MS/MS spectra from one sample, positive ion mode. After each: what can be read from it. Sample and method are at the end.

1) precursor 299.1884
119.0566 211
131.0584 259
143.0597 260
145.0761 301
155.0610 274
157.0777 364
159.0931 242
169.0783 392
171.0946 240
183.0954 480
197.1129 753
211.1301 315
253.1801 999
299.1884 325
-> Small ions: 145.0761 C9H9N2+. Retention time: 5.3 min.

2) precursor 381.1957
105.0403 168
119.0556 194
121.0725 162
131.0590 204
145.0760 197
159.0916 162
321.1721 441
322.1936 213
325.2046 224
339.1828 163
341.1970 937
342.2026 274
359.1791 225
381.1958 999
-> Ion formula probably C19H22FN8+. This scan alone may not settle the call. Some main peaks are unassigned, so the spectrum may be mixed. Retention time: 5.6 min.

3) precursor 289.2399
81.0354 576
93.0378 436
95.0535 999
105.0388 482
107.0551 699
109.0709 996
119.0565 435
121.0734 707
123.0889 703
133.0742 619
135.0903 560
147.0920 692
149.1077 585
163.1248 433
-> Small ions: 149.1077 C9H13N2+, 147.0920 C9H11N2+. Retention time: 7.7 min.

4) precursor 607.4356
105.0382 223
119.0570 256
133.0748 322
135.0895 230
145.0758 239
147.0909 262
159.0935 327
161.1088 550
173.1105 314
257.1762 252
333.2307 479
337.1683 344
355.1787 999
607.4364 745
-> Small ions: 145.0758 C9H9N2+. Retention time: 8.6 min.

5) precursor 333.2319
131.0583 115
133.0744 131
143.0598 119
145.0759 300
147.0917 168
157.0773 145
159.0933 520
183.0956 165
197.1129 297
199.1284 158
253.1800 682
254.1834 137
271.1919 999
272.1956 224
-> Small ions: 147.0917 C9H11N2+, 145.0759 C9H9N2+. Retention time: 6.1 min.

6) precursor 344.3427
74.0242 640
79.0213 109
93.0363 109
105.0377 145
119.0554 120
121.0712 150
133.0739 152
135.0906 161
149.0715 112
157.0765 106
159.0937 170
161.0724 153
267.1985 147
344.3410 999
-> Small ions: 74.0242 C2H4NO2+. Retention time: 6.8 min.

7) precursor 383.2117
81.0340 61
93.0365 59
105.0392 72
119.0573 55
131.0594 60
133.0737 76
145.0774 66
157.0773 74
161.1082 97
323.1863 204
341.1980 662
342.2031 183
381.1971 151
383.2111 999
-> Small ions: 81.0340 C5H5O+. Retention time: 5.3 min.

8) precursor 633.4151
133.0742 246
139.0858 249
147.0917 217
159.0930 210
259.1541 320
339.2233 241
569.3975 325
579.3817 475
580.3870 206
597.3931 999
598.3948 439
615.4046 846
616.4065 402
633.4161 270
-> Ion formula C40H57O6+; adduct and structure open. This ion alone may not settle the call. Some main peaks are unassigned, so the spectrum may be mixed. Retention time: 5.5 min.

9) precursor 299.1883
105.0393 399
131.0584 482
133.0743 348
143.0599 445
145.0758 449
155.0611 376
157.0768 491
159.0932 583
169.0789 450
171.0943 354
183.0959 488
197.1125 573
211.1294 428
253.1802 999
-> Small ions: 145.0758 C9H9N2+. Retention time: 5.7 min.

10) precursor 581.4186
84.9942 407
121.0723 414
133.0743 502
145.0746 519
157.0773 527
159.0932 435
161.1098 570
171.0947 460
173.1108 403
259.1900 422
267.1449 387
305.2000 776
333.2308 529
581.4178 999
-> No annotation. Retention time: 8.2 min.

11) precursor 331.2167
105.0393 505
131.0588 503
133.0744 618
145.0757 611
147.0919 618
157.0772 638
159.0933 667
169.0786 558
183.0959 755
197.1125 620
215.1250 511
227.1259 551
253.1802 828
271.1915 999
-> Small ions: 147.0919 C9H11N2+, 145.0757 C9H9N2+. Retention time: 6.2 min.

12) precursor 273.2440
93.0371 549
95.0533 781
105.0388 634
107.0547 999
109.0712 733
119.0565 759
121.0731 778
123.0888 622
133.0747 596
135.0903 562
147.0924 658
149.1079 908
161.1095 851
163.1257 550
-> No confident match or formula. Retention time: 7.4 min.

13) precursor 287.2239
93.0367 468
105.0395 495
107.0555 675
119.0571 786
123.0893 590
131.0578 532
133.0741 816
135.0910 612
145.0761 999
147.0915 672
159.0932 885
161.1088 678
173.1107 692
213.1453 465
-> Small ions: 147.0915 C9H11N2+, 145.0761 C9H9N2+. Retention time: 5.5 min.

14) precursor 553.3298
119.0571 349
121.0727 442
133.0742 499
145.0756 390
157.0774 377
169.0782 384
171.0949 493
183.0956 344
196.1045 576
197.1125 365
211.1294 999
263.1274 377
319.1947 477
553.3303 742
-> Small ions: 145.0756 C9H9N2+. Retention time: 7.3 min.

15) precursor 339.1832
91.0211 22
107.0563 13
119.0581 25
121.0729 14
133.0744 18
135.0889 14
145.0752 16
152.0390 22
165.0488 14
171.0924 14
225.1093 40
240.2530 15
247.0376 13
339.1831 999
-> No confident match or formula. Retention time: 5.7 min.

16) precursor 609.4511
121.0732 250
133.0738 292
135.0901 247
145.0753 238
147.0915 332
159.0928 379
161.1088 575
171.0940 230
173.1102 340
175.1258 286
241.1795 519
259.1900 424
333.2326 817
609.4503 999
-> Small ions: 147.0915 C9H11N2+. Retention time: 8.0 min.

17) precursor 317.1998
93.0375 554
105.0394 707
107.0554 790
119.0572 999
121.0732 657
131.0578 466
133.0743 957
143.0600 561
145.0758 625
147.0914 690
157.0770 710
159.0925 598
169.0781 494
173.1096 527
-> Small ions: 147.0914 C9H11N2+, 145.0758 C9H9N2+, 143.0600 C9H7N2+. Retention time: 5.5 min.

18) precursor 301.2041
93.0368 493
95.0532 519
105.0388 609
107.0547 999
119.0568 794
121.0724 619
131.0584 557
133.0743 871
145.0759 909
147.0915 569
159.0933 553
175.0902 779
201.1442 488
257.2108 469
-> Small ions: 147.0915 C9H11N2+, 145.0759 C9H9N2+. Retention time: 6.8 min.

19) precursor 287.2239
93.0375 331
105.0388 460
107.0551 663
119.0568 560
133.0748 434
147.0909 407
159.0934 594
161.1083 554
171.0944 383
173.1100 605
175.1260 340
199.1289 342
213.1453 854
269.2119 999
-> Losses from the precursor: H2O to 269.2119. Retention time: 7.2 min.

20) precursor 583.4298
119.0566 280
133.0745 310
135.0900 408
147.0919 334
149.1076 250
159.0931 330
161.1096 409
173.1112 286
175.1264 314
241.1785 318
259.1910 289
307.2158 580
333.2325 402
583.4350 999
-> Small ions: 149.1076 C9H13N2+, 147.0919 C9H11N2+. Retention time: 8.5 min.

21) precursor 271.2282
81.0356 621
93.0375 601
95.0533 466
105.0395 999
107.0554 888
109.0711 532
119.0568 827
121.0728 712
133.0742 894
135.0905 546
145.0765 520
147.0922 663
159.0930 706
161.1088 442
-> Unknown. Retention time: 6.9 min.

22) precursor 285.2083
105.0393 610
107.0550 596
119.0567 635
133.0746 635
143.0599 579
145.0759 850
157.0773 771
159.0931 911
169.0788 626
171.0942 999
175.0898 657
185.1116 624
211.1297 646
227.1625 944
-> Small ions: 145.0759 C9H9N2+, 143.0599 C9H7N2+. Retention time: 5.6 min.

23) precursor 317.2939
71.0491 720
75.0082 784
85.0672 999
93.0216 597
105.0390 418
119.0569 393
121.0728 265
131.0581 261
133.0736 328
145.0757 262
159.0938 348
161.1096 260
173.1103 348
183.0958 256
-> Small ions: 75.0082 C2H3O3+, 71.0491 C4H7O+. Retention time: 6.5 min.

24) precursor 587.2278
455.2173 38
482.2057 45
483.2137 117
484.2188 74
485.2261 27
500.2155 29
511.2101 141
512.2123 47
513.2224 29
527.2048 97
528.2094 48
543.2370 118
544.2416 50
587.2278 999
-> Losses from the precursor: CO2 to 543.2370, C2H4O2 to 527.2048. Candidate ion formulas, none certain: C26H39N2O11S+, score 0.15. Retention time: 7.6 min.

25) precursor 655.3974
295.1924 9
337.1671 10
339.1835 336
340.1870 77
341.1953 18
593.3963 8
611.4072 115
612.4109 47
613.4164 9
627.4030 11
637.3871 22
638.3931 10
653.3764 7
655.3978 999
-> C40H56NaO6+; most likely C40H56O6 as [M+Na]+. No structure assigned. Retention time: 5.5 min.

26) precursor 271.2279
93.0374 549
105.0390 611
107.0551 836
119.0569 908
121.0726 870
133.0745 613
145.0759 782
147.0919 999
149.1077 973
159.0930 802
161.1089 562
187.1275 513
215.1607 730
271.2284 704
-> Not annotated. Retention time: 7.6 min.

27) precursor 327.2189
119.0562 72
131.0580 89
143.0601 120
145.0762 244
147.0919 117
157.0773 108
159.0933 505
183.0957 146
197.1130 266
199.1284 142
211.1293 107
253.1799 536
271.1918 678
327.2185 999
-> Small ions: 147.0919 C9H11N2+, 145.0762 C9H9N2+, 143.0601 C9H7N2+. Retention time: 6.2 min.

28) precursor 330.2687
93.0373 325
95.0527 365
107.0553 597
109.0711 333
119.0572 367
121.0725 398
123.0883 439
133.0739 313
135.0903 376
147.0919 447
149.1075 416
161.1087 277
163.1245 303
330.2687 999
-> Unknown. Retention time: 7.7 min.

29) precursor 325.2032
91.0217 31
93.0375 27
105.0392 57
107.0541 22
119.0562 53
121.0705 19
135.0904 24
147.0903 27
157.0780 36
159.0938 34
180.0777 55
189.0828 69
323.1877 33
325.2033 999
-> Unassigned. Retention time: 5.6 min.

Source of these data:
Species: Sarcophyton glaucum
Mass spectrometer: maXis
Method: C18 reverse phase, ESI positive, maXis
Latitude and longitude as deposited: 7.27 N, 134.53 E
Strain: S. glaucum clade F
Extract: dichloromethane-methanol (1:1)
Material: soft coral crude extract
Setting: Short Drop-Off
Dataset: Sarcophyton coral samples from Palau
Accession: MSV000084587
